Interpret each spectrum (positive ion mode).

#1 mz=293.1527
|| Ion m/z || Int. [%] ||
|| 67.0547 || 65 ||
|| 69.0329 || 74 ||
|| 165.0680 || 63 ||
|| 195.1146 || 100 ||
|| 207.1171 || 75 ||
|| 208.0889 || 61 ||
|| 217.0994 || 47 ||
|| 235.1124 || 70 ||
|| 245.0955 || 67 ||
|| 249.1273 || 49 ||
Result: Tentative composition C20H21O2+. Retention time: 938 s.
Assigned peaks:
  67.0547 C5H7+
  69.0329 C4H5O+
  207.1171 C16H15+
  208.0889 C15H12O+•
  235.1124 C17H15O+
  245.0955 C18H13O+
  249.1273 C18H17O+

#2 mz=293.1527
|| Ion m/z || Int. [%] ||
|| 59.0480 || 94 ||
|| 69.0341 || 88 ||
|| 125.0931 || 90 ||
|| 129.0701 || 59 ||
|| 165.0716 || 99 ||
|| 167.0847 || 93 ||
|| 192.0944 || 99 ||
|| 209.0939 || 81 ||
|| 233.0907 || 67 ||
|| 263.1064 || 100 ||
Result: Tentative composition C20H21O2+. A better scan would help confirm this. Retention time: 935 s.

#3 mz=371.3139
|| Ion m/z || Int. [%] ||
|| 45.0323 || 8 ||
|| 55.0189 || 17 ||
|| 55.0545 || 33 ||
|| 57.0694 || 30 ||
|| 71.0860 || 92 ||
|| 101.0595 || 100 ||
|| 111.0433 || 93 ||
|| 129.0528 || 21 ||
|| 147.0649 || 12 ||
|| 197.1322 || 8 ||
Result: Likely Di(2-ethylhexyl) adipate, CCCCC(CC)COC(=O)CCCCC(=O)OCC(CC)CCCC (C22H42O4, [M+H]+). Class: Fatty Acyls. Retention time: 936 s.
Assigned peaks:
  55.0189 C3H3O+
  55.0545 C4H7+
  57.0694 C4H9+ (*CCCC)
  71.0860 C5H11+
  101.0595 C5H9O2+
  111.0433 C6H7O2+
  147.0649 C6H11O4+
Ranked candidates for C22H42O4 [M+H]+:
  0.84 Di(2-ethylhexyl) adipate, CCCCC(CC)COC(=O)CCCCC(=O)OCC(CC)CCCC
  0.16 other

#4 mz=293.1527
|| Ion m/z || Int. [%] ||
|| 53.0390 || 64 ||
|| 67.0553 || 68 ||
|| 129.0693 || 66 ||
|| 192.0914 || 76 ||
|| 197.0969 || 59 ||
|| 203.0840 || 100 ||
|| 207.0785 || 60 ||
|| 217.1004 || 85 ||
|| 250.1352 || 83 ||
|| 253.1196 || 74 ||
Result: Tentative composition C20H21O2+. Retention time: 923 s.
Assigned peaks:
  53.0390 C4H5+
  129.0693 C10H9+
  197.0969 C14H13O+
  217.1004 C17H13+
  250.1352 C18H18O+•

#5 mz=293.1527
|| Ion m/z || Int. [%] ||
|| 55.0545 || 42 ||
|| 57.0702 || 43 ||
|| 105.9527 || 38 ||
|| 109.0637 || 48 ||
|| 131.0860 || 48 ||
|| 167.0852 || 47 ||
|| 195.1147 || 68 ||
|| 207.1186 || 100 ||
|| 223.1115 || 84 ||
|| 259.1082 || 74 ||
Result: Small ions: 131.0860 C10H11+, 57.0702 C4H9+, 55.0545 C4H7+. Retention time: 918 s.

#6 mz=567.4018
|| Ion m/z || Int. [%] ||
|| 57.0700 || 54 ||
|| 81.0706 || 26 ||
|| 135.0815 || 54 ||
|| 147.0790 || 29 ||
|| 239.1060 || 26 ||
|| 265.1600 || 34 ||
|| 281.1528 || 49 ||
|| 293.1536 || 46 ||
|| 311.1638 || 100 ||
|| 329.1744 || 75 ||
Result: Tentative composition C36H55O5+. Retention time: 925 s.
Assigned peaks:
  57.0700 C4H9+
  81.0706 C6H9+
  135.0815 C9H11O+
  239.1060 C16H15O2+
  265.1600 C19H21O+
  281.1528 C19H21O2+
  293.1536 C20H21O2+
  311.1638 C20H23O3+
  329.1744 C20H25O4+

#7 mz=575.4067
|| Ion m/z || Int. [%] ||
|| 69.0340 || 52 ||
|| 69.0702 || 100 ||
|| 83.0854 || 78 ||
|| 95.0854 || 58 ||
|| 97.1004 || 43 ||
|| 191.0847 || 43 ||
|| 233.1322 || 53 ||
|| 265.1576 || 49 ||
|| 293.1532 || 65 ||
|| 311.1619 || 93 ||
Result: Small ions: 95.0854 C7H11+, 83.0854 C6H11+, 69.0702 C5H9+, 69.0340 C4H5O+. Retention time: 931 s.

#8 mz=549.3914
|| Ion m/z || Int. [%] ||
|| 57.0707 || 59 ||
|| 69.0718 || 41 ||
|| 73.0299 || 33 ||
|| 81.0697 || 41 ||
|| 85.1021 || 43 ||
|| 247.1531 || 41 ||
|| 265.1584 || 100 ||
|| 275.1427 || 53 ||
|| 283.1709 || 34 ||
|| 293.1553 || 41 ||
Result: Tentative composition C36H53O4+. Retention time: 935 s.
Assigned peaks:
  57.0707 C4H9+
  81.0697 C6H9+
  85.1021 C6H13+
  265.1584 C19H21O+
  275.1427 C20H19O+

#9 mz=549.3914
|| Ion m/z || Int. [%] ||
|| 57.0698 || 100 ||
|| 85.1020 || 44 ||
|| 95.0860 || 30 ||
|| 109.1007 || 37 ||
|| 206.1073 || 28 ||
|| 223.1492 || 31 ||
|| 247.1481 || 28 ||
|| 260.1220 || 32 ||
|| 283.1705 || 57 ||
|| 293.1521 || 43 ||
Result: Tentative composition C36H53O4+. Retention time: 933 s.
Assigned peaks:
  57.0698 C4H9+
  85.1020 C6H13+
  95.0860 C7H11+
  109.1007 C8H13+
  223.1492 C17H19+
  247.1481 C19H19+
  283.1705 C19H23O2+

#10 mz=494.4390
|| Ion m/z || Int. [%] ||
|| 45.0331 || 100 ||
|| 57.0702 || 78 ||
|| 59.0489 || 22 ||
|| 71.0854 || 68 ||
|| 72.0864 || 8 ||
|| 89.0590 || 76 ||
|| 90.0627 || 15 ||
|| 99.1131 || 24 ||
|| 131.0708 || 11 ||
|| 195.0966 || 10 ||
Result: Tentatively CCCCCCCCCCCCCCCCCOCCOCCOCCOCCOCCO or a related isomer (C27H56O6, [M+NH4]+). Class: Organooxygen compounds. A better scan would help confirm this. Retention time: 920 s.
Assigned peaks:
  45.0331 C2H5O+
  57.0702 C4H9+
  59.0489 C3H7O+
  71.0854 C5H11+
  131.0708 C6H11O3+
Ranked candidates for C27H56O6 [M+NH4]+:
  0.07 CCCCCCCCCCCCCCCCCOCCOCCOCCOCCOCCO
  0.03 CCCCCCCCCCCCCCOCC(C)OCC(C)OCC(C)OCCOCCO
  0.90 other

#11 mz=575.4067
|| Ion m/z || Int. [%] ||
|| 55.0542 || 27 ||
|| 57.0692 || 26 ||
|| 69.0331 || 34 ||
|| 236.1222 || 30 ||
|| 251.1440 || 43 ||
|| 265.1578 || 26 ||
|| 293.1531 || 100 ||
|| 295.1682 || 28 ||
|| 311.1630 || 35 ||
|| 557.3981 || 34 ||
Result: Mass differences fit H2O to 557.3981. Small ions: 57.0692 C4H9+, 55.0542 C4H7+. Retention time: 930 s.

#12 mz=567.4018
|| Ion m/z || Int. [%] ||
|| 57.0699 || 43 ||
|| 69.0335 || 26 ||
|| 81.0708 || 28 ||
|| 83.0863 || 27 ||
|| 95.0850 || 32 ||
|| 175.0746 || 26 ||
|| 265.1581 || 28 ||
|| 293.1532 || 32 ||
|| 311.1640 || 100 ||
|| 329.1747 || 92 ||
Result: Tentative composition C36H55O5+. Retention time: 926 s.
Assigned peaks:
  57.0699 C4H9+
  69.0335 C4H5O+
  81.0708 C6H9+
  83.0863 C6H11+
  95.0850 C7H11+
  175.0746 C11H11O2+
  265.1581 C19H21O+
  293.1532 C20H21O2+
  311.1640 C20H23O3+
  329.1747 C20H25O4+

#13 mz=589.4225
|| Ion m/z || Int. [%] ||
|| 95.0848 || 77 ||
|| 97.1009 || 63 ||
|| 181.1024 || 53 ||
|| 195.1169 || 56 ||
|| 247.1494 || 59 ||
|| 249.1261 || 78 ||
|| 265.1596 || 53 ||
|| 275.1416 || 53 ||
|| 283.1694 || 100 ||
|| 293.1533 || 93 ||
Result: Tentative composition C39H57O4+. Retention time: 938 s.

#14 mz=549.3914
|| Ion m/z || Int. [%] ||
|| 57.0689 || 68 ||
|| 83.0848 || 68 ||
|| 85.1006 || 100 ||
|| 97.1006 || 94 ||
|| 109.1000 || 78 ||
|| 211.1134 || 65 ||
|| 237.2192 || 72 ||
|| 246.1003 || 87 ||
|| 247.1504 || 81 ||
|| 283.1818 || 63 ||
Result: Tentative composition C36H53O4+. A better scan would help confirm this. Retention time: 934 s.

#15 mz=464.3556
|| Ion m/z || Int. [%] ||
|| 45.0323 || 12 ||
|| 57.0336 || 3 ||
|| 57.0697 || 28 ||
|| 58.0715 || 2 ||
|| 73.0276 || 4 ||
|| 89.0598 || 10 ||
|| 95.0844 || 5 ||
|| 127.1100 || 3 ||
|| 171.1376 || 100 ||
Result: Likely Tetraethylene glycol di(2-ethylhexanoate), CCCCC(CC)C(=O)OCCOCCOCCOCCOC(=O)C(CC)CCCC (C24H46O7, [M+NH4]+). Class: Fatty Acyls. Retention time: 937 s.
Assigned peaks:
  57.0697 C4H9+ (*CCCC)
  73.0276 C3H5O2+
  171.1376 C10H19O2+ (*CCOC(=O)C(CC)CCCC)
Ranked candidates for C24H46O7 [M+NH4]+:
  0.89 Tetraethylene glycol di(2-ethylhexanoate), CCCCC(CC)C(=O)OCCOCCOCCOCCOC(=O)C(CC)CCCC
  0.11 other

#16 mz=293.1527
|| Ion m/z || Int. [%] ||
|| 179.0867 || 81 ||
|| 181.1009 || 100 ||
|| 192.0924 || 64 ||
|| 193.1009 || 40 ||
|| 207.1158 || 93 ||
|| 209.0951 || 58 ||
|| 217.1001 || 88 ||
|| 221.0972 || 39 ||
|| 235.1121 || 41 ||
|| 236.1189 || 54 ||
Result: Tentative composition C20H21O2+. Retention time: 932 s.

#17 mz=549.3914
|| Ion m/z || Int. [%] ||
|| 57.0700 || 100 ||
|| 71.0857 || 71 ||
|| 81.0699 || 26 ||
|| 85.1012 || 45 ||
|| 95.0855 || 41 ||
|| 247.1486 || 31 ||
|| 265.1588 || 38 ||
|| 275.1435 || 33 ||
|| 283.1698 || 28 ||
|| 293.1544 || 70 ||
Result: Tentative composition C36H53O4+. Retention time: 928 s.
Assigned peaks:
  57.0700 C4H9+
  71.0857 C5H11+
  81.0699 C6H9+
  85.1012 C6H13+
  95.0855 C7H11+
  247.1486 C19H19+
  265.1588 C19H21O+
  275.1435 C20H19O+
  283.1698 C19H23O2+
  293.1544 C20H21O2+

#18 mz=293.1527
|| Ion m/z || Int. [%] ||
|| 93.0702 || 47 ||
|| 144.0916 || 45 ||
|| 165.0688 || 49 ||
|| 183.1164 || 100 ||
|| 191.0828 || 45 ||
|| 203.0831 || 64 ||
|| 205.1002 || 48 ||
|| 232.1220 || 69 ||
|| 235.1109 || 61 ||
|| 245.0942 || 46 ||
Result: Tentative composition C20H21O2+. Retention time: 934 s.

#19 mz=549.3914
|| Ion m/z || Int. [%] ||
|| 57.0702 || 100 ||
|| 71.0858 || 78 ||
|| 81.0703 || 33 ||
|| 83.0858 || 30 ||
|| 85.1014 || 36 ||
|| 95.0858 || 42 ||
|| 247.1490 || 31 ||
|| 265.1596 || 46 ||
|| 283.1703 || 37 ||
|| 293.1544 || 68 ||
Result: Tentative composition C36H53O4+. Retention time: 924 s.
Assigned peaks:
  57.0702 C4H9+
  71.0858 C5H11+
  81.0703 C6H9+
  83.0858 C6H11+
  85.1014 C6H13+
  95.0858 C7H11+
  247.1490 C19H19+
  265.1596 C19H21O+
  283.1703 C19H23O2+
  293.1544 C20H21O2+

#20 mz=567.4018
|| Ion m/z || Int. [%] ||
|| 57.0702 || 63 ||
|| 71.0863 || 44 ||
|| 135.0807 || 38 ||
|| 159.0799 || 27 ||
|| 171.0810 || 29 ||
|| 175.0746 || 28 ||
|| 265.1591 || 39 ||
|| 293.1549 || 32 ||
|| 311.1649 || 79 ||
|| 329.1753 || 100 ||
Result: Tentative composition C36H55O5+. Retention time: 927 s.
Assigned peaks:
  57.0702 C4H9+
  71.0863 C5H11+
  135.0807 C9H11O+
  159.0799 C11H11O+
  171.0810 C12H11O+
  175.0746 C11H11O2+
  265.1591 C19H21O+
  293.1549 C20H21O2+
  311.1649 C20H23O3+
  329.1753 C20H25O4+

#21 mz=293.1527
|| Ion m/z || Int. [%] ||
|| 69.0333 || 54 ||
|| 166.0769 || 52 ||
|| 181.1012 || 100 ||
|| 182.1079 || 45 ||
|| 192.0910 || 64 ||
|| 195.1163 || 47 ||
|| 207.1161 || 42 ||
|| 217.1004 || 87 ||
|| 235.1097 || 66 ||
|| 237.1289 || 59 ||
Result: Tentative composition C20H21O2+. Retention time: 937 s.

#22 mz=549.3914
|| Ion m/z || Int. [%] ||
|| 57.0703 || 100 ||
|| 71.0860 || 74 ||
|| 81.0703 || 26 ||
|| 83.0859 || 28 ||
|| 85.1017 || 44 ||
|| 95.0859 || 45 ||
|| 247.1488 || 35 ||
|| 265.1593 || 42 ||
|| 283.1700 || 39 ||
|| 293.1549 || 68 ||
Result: Tentative composition C36H53O4+. Retention time: 926 s.
Assigned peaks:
  57.0703 C4H9+
  71.0860 C5H11+
  81.0703 C6H9+
  83.0859 C6H11+
  85.1017 C6H13+
  95.0859 C7H11+
  247.1488 C19H19+
  265.1593 C19H21O+
  283.1700 C19H23O2+
  293.1549 C20H21O2+

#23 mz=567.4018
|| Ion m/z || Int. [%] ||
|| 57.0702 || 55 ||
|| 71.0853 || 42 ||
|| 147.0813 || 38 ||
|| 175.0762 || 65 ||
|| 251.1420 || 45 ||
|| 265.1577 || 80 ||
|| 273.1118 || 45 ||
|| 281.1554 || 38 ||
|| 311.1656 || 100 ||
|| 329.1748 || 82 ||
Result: Tentative composition C36H55O5+. Retention time: 929 s.
Assigned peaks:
  57.0702 C4H9+
  71.0853 C5H11+
  147.0813 C10H11O+
  175.0762 C11H11O2+
  251.1420 C18H19O+
  265.1577 C19H21O+
  273.1118 C16H17O4+
  311.1656 C20H23O3+
  329.1748 C20H25O4+

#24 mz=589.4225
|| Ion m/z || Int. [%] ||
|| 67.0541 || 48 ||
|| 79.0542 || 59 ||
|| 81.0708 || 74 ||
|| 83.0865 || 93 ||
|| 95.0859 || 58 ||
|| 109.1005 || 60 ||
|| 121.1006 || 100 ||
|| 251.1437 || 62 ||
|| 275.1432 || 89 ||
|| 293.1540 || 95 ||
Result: Tentative composition C39H57O4+. Retention time: 939 s.
Assigned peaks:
  67.0541 C5H7+
  79.0542 C6H7+
  81.0708 C6H9+
  83.0865 C6H11+
  95.0859 C7H11+
  109.1005 C8H13+
  121.1006 C9H13+
  251.1437 C18H19O+
  275.1432 C20H19O+
  293.1540 C20H21O2+

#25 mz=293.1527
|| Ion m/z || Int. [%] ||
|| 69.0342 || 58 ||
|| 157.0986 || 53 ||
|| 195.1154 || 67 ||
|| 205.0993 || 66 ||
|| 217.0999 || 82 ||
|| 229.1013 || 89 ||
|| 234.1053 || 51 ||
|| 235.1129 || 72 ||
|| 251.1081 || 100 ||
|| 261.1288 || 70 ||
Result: Tentative composition C20H21O2+. Retention time: 921 s.

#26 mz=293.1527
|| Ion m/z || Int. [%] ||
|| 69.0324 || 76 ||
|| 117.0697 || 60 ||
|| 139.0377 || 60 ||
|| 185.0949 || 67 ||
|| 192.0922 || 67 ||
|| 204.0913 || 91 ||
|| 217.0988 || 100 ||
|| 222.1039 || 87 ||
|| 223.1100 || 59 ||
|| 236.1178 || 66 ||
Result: Composition C20H21O2+; not identified further. Possibly formed in the source. Retention time: 922 s.

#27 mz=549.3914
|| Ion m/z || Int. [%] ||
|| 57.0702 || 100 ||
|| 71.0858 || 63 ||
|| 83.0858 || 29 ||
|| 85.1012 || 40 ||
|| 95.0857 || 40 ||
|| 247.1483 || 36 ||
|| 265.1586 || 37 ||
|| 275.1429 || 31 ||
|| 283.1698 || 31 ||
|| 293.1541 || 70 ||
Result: Tentative composition C36H53O4+. Retention time: 925 s.
Assigned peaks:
  57.0702 C4H9+
  71.0858 C5H11+
  83.0858 C6H11+
  85.1012 C6H13+
  95.0857 C7H11+
  247.1483 C19H19+
  265.1586 C19H21O+
  275.1429 C20H19O+
  283.1698 C19H23O2+
  293.1541 C20H21O2+

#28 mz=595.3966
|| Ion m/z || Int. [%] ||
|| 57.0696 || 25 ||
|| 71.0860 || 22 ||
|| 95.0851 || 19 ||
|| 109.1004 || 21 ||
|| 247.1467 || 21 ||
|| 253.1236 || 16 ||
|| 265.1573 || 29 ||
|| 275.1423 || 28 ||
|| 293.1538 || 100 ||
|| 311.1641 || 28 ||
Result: Tentative composition C37H55O6+. Retention time: 929 s.
Assigned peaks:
  57.0696 C4H9+
  71.0860 C5H11+
  95.0851 C7H11+
  109.1004 C8H13+
  253.1236 C17H17O2+
  275.1423 C20H19O+
  293.1538 C20H21O2+
  311.1641 C20H23O3+

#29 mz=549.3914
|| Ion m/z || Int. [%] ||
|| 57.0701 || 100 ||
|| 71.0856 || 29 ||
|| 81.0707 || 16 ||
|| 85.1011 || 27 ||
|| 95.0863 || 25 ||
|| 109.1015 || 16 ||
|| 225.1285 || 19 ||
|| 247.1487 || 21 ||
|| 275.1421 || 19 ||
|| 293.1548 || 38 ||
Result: Tentative composition C36H53O4+. Retention time: 931 s.
Assigned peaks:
  57.0701 C4H9+
  71.0856 C5H11+
  81.0707 C6H9+
  85.1011 C6H13+
  95.0863 C7H11+
  109.1015 C8H13+
  225.1285 C16H17O+
  247.1487 C19H19+
  275.1421 C20H19O+
  293.1548 C20H21O2+

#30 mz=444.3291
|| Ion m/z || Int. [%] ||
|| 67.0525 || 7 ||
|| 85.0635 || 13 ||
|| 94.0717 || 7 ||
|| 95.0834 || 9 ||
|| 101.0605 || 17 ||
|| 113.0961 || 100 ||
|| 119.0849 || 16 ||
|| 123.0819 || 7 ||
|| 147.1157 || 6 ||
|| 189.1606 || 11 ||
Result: Tentative composition C24H46NO6+. Retention time: 938 s.
Assigned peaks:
  101.0605 C5H9O2+
  113.0961 C7H13O+
  119.0849 C9H11+

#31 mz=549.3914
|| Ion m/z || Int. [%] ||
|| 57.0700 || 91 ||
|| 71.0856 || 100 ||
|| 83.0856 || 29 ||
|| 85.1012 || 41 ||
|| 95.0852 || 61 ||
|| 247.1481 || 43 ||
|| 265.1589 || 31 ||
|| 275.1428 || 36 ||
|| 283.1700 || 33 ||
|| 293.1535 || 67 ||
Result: Tentative composition C36H53O4+. Retention time: 929 s.
Assigned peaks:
  57.0700 C4H9+
  71.0856 C5H11+
  83.0856 C6H11+
  85.1012 C6H13+
  95.0852 C7H11+
  247.1481 C19H19+
  265.1589 C19H21O+
  275.1428 C20H19O+
  283.1700 C19H23O2+
  293.1535 C20H21O2+

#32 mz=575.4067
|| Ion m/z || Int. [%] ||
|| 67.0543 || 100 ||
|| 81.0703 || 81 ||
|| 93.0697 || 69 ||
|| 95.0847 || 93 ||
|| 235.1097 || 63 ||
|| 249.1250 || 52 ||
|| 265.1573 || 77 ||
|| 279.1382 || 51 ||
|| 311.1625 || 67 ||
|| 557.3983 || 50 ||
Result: Mass differences fit H2O to 557.3983. Small ions: 93.0697 C7H9+, 81.0703 C6H9+, 67.0543 C5H7+. Retention time: 932 s.

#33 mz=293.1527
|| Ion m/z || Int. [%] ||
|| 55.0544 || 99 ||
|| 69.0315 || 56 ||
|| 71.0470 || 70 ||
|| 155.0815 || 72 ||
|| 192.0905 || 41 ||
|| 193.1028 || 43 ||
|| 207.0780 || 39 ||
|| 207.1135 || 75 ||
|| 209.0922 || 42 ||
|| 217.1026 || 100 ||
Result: Small ions: 55.0544 C4H7+. Retention time: 919 s.

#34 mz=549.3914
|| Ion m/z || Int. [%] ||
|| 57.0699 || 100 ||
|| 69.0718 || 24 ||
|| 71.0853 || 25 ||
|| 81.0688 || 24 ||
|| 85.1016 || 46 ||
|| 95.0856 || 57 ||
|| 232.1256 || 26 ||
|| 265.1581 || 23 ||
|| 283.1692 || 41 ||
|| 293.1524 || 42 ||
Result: Tentative composition C36H53O4+. Retention time: 932 s.
Assigned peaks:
  57.0699 C4H9+
  71.0853 C5H11+
  85.1016 C6H13+
  95.0856 C7H11+
  232.1256 C18H16+•
  265.1581 C19H21O+
  283.1692 C19H23O2+
  293.1524 C20H21O2+

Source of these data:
Sample origin: Sandwithia guyanensis
MS platform: 6520 Quadrupole Time-of-Flight LC/MS
Preparation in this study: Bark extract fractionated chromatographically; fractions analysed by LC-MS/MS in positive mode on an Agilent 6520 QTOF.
Study design: Untargeted LC-MS/MS profiling of a Sandwithia guyanensis bark extract and its chromatographic fractions. The runs are fractions of one extract, so no group comparison is designed.
Material: bark
Fraction: F14
Data set: Sandwithia guyanensis extract and fractions
Keywords: Sandwithia, Euphorbiaceae
